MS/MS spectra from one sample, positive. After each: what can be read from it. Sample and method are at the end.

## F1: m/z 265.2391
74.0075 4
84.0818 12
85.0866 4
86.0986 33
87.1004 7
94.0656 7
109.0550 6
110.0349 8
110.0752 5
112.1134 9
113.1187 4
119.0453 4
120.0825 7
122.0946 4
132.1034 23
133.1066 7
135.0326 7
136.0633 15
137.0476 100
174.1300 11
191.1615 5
By mass alone: 112.1134 C7H14N+, 94.0656 C6H8N+, 84.0818 C5H10N+. Formula: undetermined. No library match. tR 25 s.

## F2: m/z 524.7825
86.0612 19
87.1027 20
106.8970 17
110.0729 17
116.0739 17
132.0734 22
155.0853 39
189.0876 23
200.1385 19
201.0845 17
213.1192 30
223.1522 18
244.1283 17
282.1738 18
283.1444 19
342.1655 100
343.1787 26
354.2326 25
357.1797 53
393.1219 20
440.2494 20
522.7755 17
By mass alone: 155.0853 C12H11+, 86.0612 C4H8NO+. Formula: undetermined. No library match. tR 175 s.

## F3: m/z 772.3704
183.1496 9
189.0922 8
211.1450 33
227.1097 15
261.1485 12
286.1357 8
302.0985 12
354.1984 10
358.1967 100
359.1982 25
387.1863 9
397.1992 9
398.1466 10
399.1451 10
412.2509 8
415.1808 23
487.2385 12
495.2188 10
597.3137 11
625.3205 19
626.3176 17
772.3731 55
Likely formula C33H53N7O14 ([M+H]+, ion C33H54N7O14+). This scan alone may not settle the call. tR 194 s.
Fragment ions: 183.1496 = C10H19N2O+; 189.0922 = C12H13O2+; 211.1450 = C11H19N2O2+; 261.1485 = C16H21O3+; 772.3731 = precursor

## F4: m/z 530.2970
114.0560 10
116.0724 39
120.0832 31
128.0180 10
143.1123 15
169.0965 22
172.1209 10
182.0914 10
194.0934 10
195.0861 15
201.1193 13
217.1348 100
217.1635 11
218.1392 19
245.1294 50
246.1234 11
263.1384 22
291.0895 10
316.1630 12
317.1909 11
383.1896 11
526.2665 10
By mass alone: 114.0560 C5H8NO2+. Formula: undetermined. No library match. tR 215 s.

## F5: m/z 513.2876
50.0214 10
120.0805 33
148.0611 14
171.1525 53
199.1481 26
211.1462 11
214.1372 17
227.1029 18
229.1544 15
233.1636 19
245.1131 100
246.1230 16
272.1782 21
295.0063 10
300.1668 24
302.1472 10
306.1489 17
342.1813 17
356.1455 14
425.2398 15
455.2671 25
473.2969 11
Formula: undetermined. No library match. tR 245 s.

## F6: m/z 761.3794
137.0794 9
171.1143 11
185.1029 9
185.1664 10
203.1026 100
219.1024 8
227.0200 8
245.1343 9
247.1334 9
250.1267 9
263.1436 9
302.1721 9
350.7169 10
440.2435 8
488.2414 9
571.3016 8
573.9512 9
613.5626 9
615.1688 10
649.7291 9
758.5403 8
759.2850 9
Formula: undetermined. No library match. tR 257 s.

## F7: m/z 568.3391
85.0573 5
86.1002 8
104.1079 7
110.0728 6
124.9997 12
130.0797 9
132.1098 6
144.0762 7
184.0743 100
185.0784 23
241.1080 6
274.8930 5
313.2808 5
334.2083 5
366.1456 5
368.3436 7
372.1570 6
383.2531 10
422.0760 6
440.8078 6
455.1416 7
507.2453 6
Tentatively the lipid LPC 22:6 (C30H50NO7P, [M+H]+). tR 389 s.
Fragment ions: 104.1079 = C5H14NO+; 124.9997 = C2H6O4P+; 366.1456 = C18H25NO5P+; 372.1570 = C17H27NO6P+; 383.2531 = C18H40O6P+

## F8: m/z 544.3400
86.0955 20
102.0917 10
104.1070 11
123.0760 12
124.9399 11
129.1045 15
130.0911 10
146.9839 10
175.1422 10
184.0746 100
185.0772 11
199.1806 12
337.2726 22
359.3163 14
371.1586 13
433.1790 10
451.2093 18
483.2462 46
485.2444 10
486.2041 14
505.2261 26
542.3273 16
Likely formula C28H50NO7P ([M+H]+, ion C28H51NO7P+). tR 390 s.

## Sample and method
Species named by the depositors: Homo sapiens
Instrument: maXis
Preparation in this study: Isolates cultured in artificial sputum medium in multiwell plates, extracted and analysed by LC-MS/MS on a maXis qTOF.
Material: culture
Medium: artificial sputum medium
Study: CF Strains ASM Media
